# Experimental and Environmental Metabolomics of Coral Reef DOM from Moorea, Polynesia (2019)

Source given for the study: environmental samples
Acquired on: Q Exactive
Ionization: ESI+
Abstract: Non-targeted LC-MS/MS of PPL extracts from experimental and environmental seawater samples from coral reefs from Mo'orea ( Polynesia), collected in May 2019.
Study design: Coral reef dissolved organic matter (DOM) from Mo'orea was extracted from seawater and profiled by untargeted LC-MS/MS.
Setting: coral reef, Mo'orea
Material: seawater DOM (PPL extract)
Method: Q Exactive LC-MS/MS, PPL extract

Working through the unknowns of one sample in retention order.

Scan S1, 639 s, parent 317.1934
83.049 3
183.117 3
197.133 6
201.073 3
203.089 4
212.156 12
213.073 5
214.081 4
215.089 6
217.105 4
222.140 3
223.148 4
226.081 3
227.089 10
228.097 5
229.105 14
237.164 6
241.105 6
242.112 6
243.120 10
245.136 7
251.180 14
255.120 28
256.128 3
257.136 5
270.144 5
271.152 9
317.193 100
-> Tentative formulas, best first: C20H29OS+, score 0.85. Precursor loses C2H6O to 271.152. Low-mass fragments fit 83.049 C5H7O+.

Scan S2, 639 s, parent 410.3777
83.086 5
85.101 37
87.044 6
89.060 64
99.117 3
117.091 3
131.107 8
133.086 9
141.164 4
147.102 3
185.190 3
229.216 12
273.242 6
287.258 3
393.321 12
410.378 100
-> Low-mass fragments fit 133.086 C6H13O3+, 131.107 C7H15O2+, 89.060 C4H9O2+, 87.044 C4H7O2+, 85.101 C6H13+.

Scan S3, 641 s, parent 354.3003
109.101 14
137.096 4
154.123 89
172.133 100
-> Tentatively 2-[1-[(dodecanoylamino)methyl]cyclohexyl]acetic acid, CCCCCCCCCCCC(=O)NCC1(CC(=O)O)CCCCC1 or a related isomer (C21H39NO3, [M+H]+). (p = 0.50).
Possible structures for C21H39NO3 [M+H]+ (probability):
2-[1-[(dodecanoylamino)methyl]cyclohexyl]acetic acid, CCCCCCCCCCCC(=O)NCC1(CC(=O)O)CCCCC1 (50%)
other (50%)

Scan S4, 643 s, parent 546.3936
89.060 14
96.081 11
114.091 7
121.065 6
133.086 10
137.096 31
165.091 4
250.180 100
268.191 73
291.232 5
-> Tentative formulas, best first: C36H52NO3+, score 0.46. Low-mass fragments fit 137.096 C9H13O+, 133.086 C6H13O3+, 114.091 C6H12NO+, 96.081 C6H10N+, 89.060 C4H9O2+.

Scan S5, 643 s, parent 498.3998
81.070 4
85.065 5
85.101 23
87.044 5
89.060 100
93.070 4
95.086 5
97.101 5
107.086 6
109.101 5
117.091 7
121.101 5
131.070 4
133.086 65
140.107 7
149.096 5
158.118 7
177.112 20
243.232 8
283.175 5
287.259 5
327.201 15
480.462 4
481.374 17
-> Tentatively CCCCCCCCCCCOCCOCCOCCOCCOCCOCCOCCO or a related isomer (C25H52O8, [M+NH4]+). Likely class: Organooxygen compounds. (p = 0.50).
Possible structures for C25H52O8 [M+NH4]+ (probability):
CCCCCCCCCCCOCCOCCOCCOCCOCCOCCOCCO (37%)
other (63%)

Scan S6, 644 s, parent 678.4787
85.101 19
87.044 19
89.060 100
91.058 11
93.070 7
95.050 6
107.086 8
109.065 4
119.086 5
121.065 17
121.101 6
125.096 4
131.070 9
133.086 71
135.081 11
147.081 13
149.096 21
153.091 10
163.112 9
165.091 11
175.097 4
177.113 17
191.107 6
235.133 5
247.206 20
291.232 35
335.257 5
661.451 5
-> Tentatively CCCCCCCCCc1ccc(OCCOCCOCCOCCOCCOCCOCCOCCOCCOCCO)cc1 or a related isomer (C35H64O11, [M+NH4]+). (p = 0.52).
Possible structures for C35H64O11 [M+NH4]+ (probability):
CCCCCCCCCc1ccc(OCCOCCOCCOCCOCCOCCOCCOCCOCCOCCO)cc1 (17%)
CCCCCCC(C)(C)c1ccc(OCCOCCOCCOCCOCCOCCOCCOCCOCCOCCO)cc1 (14%)
CC(C)CC(C)CC(C)c1ccc(OCCOCCOCCOCCOCCOCCOCCOCCOCCOCCO)cc1 (6%)
other (63%)

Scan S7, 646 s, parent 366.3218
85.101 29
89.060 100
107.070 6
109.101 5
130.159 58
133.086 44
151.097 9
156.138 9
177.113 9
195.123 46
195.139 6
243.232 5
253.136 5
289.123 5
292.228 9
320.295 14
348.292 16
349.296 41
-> Precursor loses NH3 to 349.296. Low-mass fragments fit 151.097 C6H15O4+, 133.086 C6H13O3+, 130.159 C8H20N+, 89.060 C4H9O2+, 85.101 C6H13+.

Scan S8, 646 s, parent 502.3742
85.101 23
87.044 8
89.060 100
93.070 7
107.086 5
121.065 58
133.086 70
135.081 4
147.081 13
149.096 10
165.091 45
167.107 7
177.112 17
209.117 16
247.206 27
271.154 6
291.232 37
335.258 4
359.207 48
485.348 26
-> Tentatively CCCCCCCCCc1ccc(OCCOCCOCCOCCOCCOCCO)cc1 or a related isomer (C27H48O7, [M+NH4]+). Likely class: Benzene and substituted derivatives. (p = 0.51).
Possible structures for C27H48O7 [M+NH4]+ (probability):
CCCCCCC(C)(C)c1ccc(OCCOCCOCCOCCOCCOCCO)cc1 (21%)
CCCCCCCCCc1ccc(OCCOCCOCCOCCOCCOCCO)cc1 (14%)
other (65%)
